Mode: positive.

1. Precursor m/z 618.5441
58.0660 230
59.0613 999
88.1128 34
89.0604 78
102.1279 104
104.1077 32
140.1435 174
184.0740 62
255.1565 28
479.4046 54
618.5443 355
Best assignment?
Fragments with one fitting formula: 140.1435 C9H18N+, 102.1279 C6H16N+, 89.0604 C4H9O2+, 59.0613 C2H7N2+, 58.0660 C3H8N+. Retention 2.8 min.

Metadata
Organism: Homo sapiens
Instrument: Q-Exactive
Preparation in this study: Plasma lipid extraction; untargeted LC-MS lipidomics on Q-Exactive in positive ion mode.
Method: positive mode LC-MS, Q-Exactive
Clinical group: normal control
Material: plasma
Data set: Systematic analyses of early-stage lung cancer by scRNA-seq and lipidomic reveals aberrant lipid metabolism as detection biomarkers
